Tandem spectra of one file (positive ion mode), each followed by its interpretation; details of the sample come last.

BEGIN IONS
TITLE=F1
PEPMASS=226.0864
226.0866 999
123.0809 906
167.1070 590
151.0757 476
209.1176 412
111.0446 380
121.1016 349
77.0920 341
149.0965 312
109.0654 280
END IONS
Tentative composition C14H12NO2+. Much of the strong signal is not assigned to this ion. Retention time: 9.5 min.

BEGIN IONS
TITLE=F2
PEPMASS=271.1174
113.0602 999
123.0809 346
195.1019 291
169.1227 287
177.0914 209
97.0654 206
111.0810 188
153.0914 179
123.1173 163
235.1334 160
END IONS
Ranked ion formulas (unconfirmed): C13H19O6+, score 0.69. If right, neutral C13H18O6, [M+H]+. If C13H19O6+: main product ions: 195.1019 C11H15O3+, 177.0914 C11H13O2+, 169.1227 C10H17O2+, 153.0914 C9H13O2+, 123.1173 C9H15+, 123.0809 C8H11O+, 113.0602 C6H9O2+, 111.0810 C7H11O+, 97.0654 C6H9O+. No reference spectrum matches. Retention time: 9.5 min.

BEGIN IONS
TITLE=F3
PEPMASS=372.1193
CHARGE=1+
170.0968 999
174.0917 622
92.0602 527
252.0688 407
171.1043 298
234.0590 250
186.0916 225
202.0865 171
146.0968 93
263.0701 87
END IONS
Small ions: 146.0968 C10H12N+. Formula: undetermined. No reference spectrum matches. Retention time: 9.5 min.

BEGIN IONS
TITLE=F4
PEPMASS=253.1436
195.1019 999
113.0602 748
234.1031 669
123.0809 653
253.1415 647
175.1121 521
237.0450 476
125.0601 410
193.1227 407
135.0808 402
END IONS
Precursor loses C2H4O2 to 193.1227. Small ions: 123.0809 C8H11O+, 113.0602 C6H9O2+. Formula: undetermined. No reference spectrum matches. Retention time: 9.5 min.

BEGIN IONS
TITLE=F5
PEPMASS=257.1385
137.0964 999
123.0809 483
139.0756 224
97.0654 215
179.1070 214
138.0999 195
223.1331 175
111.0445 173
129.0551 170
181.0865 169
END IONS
Ion C13H21O5+, likely [M+H]+ of C13H20O5; structure open. Retention time: 9.5 min.
Peaks:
- 181.0865 C10H13O3+ (C3H8O2 lost)
- 179.1070 C11H15O2+ (C2H6O3 lost)
- 139.0756 C8H11O2+ (C5H10O3 lost)
- 137.0964 C9H13O+ (C4H8O4 lost)
- 129.0551 C6H9O3+ (C7H12O2 lost)
- 123.0809 C8H11O+ (C5H10O4 lost)
- 111.0445 C6H7O2+ (C7H14O3 lost)
- 97.0654 C6H9O+ (C7H12O4 lost)

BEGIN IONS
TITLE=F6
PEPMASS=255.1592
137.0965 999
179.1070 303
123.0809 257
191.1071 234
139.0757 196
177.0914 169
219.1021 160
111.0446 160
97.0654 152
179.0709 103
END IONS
Ion C14H23O4+, likely [M+H]+ of C14H22O4; structure open. Retention time: 9.5 min.
Peaks:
- 191.1071 C12H15O2+ (C2H8O2 lost)
- 179.1070 C11H15O2+ (C3H8O2 lost)
- 177.0914 C11H13O2+ (C3H10O2 lost)
- 139.0757 C8H11O2+ (C6H12O2 lost)
- 137.0965 C9H13O+ (C5H10O3 lost)
- 123.0809 C8H11O+ (C6H12O3 lost)
- 111.0446 C6H7O2+ (C8H16O2 lost)
- 97.0654 C6H9O+ (C8H14O3 lost)

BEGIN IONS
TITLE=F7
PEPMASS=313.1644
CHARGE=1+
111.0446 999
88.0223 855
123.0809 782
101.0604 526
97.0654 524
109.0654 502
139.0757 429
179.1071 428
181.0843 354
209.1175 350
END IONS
Tentative composition C16H25O6+. The call may need more than this one scan. Retention time: 9.5 min.
Peaks:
- 209.1175 C12H17O3+ (C4H8O3 lost)
- 179.1071 C11H15O2+ (C5H10O4 lost)
- 139.0757 C8H11O2+ (C8H14O4 lost)
- 123.0809 C8H11O+ (C8H14O5 lost)
- 111.0446 C6H7O2+
- 109.0654 C7H9O+
- 101.0604 C5H9O2+
- 97.0654 C6H9O+

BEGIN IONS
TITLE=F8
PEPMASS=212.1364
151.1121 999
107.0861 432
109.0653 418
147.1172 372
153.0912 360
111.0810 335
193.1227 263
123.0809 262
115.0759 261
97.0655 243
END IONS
Ion C12H19O3+, likely [M+H]+ of C12H18O3; structure open. What was isolated is the M+1 isotope of that ion. Retention time: 9.5 min.

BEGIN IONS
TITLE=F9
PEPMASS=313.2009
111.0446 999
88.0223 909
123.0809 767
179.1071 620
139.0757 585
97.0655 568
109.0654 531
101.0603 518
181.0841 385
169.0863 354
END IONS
Small ions: 123.0809 C8H11O+, 111.0446 C6H7O2+, 109.0654 C7H9O+, 101.0603 C5H9O2+, 97.0655 C6H9O+. Formula: undetermined. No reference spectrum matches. Retention time: 9.5 min.

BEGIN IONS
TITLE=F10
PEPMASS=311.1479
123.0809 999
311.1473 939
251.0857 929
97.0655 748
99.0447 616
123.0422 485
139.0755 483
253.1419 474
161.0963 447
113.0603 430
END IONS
Tentative composition C14H24NaO6+. Retention time: 9.5 min.
Peaks:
- 311.1473 precursor
- 253.1419 C12H22NaO4+ (C2H2O2 lost)
- 161.0963 C11H13O+ (C3H11NaO5 lost)
- 139.0755 C8H11O2+ (C6H13NaO4 lost)
- 123.0809 C8H11O+ (C6H13NaO5 lost)
- 123.0422 C5H8NaO2+ (C9H16O4 lost)
- 113.0603 C6H9O2+ (C8H15NaO4 lost)
- 99.0447 C5H7O2+
- 97.0655 C6H9O+

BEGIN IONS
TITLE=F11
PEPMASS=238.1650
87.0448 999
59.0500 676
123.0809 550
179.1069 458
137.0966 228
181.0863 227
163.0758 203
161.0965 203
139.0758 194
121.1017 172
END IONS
Tentative composition C10H24NO5+. The call may need more than this one scan. Retention time: 9.5 min.
Peaks:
- 139.0758 C8H11O2+ (C2H13NO3 lost)
- 137.0966 C9H13O+ (CH11NO4 lost)
- 123.0809 C8H11O+ (C2H13NO4 lost)
- 121.1017 C9H13+ (CH11NO5 lost)
- 87.0448 C4H7O2+ (C6H17NO3 lost)
- 59.0500 C3H7O+ (C7H17NO4 lost)

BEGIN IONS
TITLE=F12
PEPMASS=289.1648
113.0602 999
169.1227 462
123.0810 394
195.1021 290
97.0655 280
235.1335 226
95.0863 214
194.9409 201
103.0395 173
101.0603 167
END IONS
Tentative composition C14H25O6+. Retention time: 9.5 min.
Peaks:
- 235.1335 C14H19O3+ (3 H2O lost)
- 195.1021 C11H15O3+ (C3H10O3 lost)
- 169.1227 C10H17O2+ (C4H8O4 lost)
- 123.0810 C8H11O+ (C6H14O5 lost)
- 113.0602 C6H9O2+ (C8H16O4 lost)
- 103.0395 C4H7O3+ (C10H18O3 lost)
- 101.0603 C5H9O2+ (C9H16O4 lost)
- 97.0655 C6H9O+ (C8H16O5 lost)
- 95.0863 C7H11+ (C7H14O6 lost)

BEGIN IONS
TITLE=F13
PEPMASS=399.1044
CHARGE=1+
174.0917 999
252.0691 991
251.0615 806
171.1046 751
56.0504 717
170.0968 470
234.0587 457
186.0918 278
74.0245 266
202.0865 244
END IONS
[M+H]+ of C17H22N2O5S2; a weak lead is CN(C)c1cccc2c(S(=O)(=O)NC(CCS(C)=O)C(=O)O)cccc12 or something close to it. Retention time: 9.6 min.
Candidates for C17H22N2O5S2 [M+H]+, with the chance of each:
- CN(C)c1cccc2c(S(=O)(=O)NC(CCS(C)=O)C(=O)O)cccc12, p=33%
- not listed, p=67%
Peaks:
- 251.0615 C12H13NO3S+•
- 234.0587 C12H12NO2S+ (C5H11NO3S lost)
- 202.0865 C12H12NO2+ (C5H11NO3S2 lost)
- 186.0918 C12H12NO+
- 74.0245 C2H4NO2+
- 56.0504 C3H6N+

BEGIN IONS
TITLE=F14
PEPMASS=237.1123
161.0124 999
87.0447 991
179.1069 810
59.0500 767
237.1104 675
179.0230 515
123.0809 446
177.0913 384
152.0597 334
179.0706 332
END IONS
Precursor loses C2H4O2 to 177.0913. Small ions: 123.0809 C8H11O+, 87.0447 C4H7O2+, 59.0500 C3H7O+. Formula: undetermined. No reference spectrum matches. Retention time: 9.6 min.

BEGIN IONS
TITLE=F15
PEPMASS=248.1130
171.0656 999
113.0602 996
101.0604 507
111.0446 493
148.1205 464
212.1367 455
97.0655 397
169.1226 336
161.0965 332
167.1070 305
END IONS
Tentative composition C10H18NO6+. Retention time: 9.6 min.
Peaks:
- 171.0656 C8H11O4+ (C2H7NO2 lost)
- 113.0602 C6H9O2+ (C4H9NO4 lost)
- 111.0446 C6H7O2+ (C4H11NO4 lost)
- 101.0604 C5H9O2+ (C5H9NO4 lost)
- 97.0655 C6H9O+ (C4H9NO5 lost)

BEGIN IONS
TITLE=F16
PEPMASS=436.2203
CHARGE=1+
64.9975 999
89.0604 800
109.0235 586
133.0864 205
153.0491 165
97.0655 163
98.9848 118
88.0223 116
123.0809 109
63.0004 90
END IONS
Small ions: 133.0864 C6H13O3+, 123.0809 C8H11O+, 97.0655 C6H9O+, 89.0604 C4H9O2+. Formula: undetermined. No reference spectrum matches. Retention time: 9.6 min.

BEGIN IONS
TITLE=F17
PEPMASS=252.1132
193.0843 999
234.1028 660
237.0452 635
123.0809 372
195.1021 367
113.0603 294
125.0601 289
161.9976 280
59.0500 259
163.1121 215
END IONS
Precursor loses H2O to 234.1028. Small ions: 123.0809 C8H11O+, 113.0603 C6H9O2+, 59.0500 C3H7O+. Formula: undetermined. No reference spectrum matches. Retention time: 9.6 min.

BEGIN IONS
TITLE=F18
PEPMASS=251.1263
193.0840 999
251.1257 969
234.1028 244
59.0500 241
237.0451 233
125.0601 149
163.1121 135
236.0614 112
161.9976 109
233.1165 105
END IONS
Tentative composition C12H20NaO4+. This ion alone may not settle the call. Retention time: 9.6 min.
Peaks:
- 251.1257 precursor
- 233.1165 C12H18NaO3+ (H2O lost)
- 193.0840 C9H14NaO3+ (C3H6O lost)
- 163.1121 C11H15O+ (CH5NaO3 lost)
- 125.0601 C7H9O2+ (C5H11NaO2 lost)
- 59.0500 C3H7O+ (C9H13NaO3 lost)

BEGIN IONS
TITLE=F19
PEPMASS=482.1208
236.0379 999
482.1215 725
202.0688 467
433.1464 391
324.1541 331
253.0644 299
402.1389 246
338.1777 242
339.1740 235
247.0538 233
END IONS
Ion C24H24N3O4S2+, likely [M+H]+ of C24H23N3O4S2; structure open. Retention time: 9.6 min.
Peaks:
- 482.1215 precursor
- 433.1464 C24H23N3O3S+•
- 339.1740 C23H21N3+•
- 247.0538 C12H11N2O2S+
- 202.0688 C12H12NS+

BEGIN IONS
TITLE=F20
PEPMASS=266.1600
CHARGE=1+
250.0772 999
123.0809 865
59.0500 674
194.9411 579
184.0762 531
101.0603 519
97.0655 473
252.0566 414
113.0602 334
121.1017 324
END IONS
Small ions: 101.0603 C5H9O2+, 59.0500 C3H7O+. Formula: undetermined. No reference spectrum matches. Retention time: 9.6 min.

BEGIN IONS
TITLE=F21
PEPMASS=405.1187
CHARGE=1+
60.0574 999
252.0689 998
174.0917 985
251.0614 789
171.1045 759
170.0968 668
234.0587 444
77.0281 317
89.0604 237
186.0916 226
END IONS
Small ions: 89.0604 C4H9O2+. Formula: undetermined. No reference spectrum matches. Retention time: 9.6 min.

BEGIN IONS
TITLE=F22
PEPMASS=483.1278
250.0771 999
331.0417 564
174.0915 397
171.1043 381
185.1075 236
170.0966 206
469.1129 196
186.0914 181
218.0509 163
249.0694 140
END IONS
Formula: undetermined. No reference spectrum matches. Retention time: 9.6 min.

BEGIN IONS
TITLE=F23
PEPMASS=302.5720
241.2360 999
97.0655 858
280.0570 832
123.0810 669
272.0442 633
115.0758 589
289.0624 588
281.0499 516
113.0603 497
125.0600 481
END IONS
Small ions: 97.0655 C6H9O+. Formula: undetermined. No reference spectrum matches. Retention time: 9.6 min.

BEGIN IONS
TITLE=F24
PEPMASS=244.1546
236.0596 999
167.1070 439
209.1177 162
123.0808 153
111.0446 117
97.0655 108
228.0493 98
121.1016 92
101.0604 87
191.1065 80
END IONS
Tentative composition C12H22NO4+. Much of the strong signal is not assigned to this ion. Retention time: 9.6 min.

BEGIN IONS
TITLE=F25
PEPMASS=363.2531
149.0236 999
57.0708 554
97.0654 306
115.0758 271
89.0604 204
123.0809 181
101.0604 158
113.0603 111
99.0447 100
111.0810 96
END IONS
Ion C22H35O4+, likely [M+H]+ of C22H34O4; structure open. Retention time: 9.6 min.
Peaks:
- 149.0236 C8H5O3+
- 123.0809 C8H11O+
- 115.0758 C6H11O2+
- 113.0603 C6H9O2+
- 111.0810 C7H11O+
- 101.0604 C5H9O2+
- 99.0447 C5H7O2+
- 97.0654 C6H9O+
- 57.0708 C4H9+

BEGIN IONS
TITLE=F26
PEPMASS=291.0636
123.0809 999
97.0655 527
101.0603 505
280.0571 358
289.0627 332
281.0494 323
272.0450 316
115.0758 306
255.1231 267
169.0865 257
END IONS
Tentative composition C16H12NaO4+. Retention time: 9.6 min.

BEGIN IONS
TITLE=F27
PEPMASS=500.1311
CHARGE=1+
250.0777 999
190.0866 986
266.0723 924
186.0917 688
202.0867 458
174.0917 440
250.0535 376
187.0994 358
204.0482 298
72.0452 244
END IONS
Tentative composition C24H26N3O5S2+. This ion alone may not settle the call. Retention time: 9.6 min.
Peaks:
- 250.0777 C12H14N2O2S+•
- 204.0482 C11H10NOS+
- 202.0867 C12H12NO2+
- 190.0866 C11H12NO2+
- 187.0994 C12H13NO+•
- 186.0917 C12H12NO+
- 72.0452 C3H6NO+

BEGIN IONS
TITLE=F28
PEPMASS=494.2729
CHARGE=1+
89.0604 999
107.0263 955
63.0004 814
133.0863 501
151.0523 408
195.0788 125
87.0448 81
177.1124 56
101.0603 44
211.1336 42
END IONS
[M+NH4]+ of C20H41ClO10; a weak lead is OCCOCCOCCOCCOCCOCCOCCOCCOCCOCCCl or something close to it. Retention time: 9.6 min.
Candidates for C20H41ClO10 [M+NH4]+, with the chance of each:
- OCCOCCOCCOCCOCCOCCOCCOCCOCCOCCCl, p=50%
- not listed, p=50%
Peaks:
- 211.1336 C12H19O3+
- 195.0788 C8H16ClO3+
- 177.1124 C8H17O4+
- 151.0523 C6H12ClO2+
- 133.0863 C6H13O3+
- 107.0263 C4H8ClO+
- 101.0603 C5H9O2+
- 89.0604 C4H9O2+
- 87.0448 C4H7O2+
- 63.0004 C2H4Cl+

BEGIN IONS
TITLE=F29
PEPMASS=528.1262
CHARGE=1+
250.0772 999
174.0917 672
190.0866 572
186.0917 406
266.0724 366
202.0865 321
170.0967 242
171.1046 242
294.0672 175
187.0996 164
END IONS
Formula: undetermined. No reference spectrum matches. Retention time: 9.6 min.

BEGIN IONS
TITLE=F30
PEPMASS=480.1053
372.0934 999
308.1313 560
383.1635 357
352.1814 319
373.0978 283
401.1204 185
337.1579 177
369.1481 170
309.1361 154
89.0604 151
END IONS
Small ions: 89.0604 C4H9O2+. Ranked ion formulas (unconfirmed): C24H22N3O4S2+, score 0.21. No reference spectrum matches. Retention time: 9.6 min.

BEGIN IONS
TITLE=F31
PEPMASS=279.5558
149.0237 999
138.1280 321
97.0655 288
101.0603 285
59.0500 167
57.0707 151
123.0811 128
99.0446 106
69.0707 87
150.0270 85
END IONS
Small ions: 69.0707 C5H9+, 59.0500 C3H7O+, 57.0707 C4H9+. Formula: undetermined. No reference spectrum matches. Retention time: 9.6 min.

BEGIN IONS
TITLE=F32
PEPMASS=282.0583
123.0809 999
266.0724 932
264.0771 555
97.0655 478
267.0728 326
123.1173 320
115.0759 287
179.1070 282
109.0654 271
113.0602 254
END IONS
Small ions: 115.0759 C6H11O2+, 113.0602 C6H9O2+, 97.0655 C6H9O+. Formula: undetermined. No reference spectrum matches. Retention time: 9.7 min.

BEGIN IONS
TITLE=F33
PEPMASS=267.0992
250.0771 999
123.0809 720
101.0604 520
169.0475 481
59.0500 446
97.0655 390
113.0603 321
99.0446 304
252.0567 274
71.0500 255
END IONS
Ion C12H20KO4+, likely [M+K]+ of C12H20O4; structure open. This ion alone may not settle the call. Retention time: 9.7 min.
Peaks:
- 123.0809 C8H11O+ (C4H9KO3 lost)
- 113.0603 C6H9O2+ (C6H11KO2 lost)
- 101.0604 C5H9O2+ (C7H11KO2 lost)
- 99.0446 C5H7O2+ (C7H13KO2 lost)
- 97.0655 C6H9O+ (C6H11KO3 lost)
- 71.0500 C4H7O+ (C8H13KO3 lost)
- 59.0500 C3H7O+

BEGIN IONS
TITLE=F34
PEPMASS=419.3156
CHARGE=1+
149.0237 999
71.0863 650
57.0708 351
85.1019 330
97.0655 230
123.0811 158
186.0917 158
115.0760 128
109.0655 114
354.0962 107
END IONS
Tentative composition C26H43O4+. Likely class: Benzene and substituted derivatives. Retention time: 9.7 min.
Candidates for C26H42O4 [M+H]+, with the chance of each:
- Maxacalcitol, C=C1C(=CC=C2CCCC3(C)C2CCC3C(C)OCCC(C)(C)O)CC(O)CC1O, p=11%
- Diisononyl phthalate, CC(C)CCCCCCOC(=O)c1ccccc1C(=O)OCCCCCCC(C)C, p=6%
- not listed, p=83%
Peaks:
- 149.0237 C8H5O3+
- 123.0811 C8H11O+
- 115.0760 C6H11O2+
- 109.0655 C7H9O+
- 97.0655 C6H9O+
- 85.1019 C6H13+
- 71.0863 C5H11+
- 57.0708 C4H9+

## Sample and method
Source given for the study: environmental samples
Material: fracking fluid
Method: amino acid targeted analysis
Title: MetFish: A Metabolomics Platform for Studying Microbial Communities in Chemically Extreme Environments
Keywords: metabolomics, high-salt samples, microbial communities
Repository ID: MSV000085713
